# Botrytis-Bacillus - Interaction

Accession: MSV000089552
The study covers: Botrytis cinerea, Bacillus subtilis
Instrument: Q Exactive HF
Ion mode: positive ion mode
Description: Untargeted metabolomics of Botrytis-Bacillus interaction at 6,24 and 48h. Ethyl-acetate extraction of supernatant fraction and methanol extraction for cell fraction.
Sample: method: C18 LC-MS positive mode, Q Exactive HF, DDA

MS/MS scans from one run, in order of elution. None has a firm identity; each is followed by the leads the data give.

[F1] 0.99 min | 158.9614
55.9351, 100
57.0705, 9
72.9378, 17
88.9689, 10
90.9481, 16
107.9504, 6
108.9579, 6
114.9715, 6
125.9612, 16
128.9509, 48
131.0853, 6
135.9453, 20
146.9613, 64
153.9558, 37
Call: Reads as inorganic or metal-containing ion.

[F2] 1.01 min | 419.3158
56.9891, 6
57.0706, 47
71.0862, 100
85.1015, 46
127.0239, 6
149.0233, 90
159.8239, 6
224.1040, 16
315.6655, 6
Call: Likely formula C26H42O4 ([M+H]+, ion C26H43O4+). Class: Benzene and substituted derivatives.
Peaks:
  m/z 57.0706 C4H9+
  m/z 71.0862 C5H11+
  m/z 85.1015 C6H13+
  m/z 149.0233 C8H5O3+
  m/z 224.1040 C12H16O4+•
Candidates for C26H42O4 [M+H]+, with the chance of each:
  0.30 Diisononyl phthalate, CC(C)CCCCCCOC(=O)c1ccccc1C(=O)OCCCCCCC(C)C
  0.05 Bis(3,5,5-trimethylhexyl) phthalate, CC(CCOC(=O)c1ccccc1C(=O)OCCC(C)CC(C)(C)C)CC(C)(C)C
  0.03 bis(2,4-dimethylheptyl) benzene-1,2-dicarboxylate, CCCC(C)CC(C)COC(=O)c1ccccc1C(=O)OCC(C)CC(C)CCC
  0.62 other

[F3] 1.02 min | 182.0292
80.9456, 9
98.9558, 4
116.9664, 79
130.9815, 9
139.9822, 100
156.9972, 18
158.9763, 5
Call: Reads as inorganic or metal-containing ion.

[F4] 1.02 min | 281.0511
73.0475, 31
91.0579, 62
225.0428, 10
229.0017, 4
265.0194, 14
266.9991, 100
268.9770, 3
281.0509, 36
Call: Reads as siloxane background ion.

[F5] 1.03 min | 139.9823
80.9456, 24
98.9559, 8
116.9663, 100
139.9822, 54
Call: Reads as inorganic or metal-containing ion.

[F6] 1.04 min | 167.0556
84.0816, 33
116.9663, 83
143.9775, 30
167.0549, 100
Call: Reads as inorganic or metal-containing ion. A better scan would help confirm this.

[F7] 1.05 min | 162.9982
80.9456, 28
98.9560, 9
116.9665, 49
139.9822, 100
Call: Reads as inorganic or metal-containing ion.

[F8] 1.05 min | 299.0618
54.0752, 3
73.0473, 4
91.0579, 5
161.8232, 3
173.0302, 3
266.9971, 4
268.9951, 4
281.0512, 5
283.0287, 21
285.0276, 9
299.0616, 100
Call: Reads as metal adduct ion.
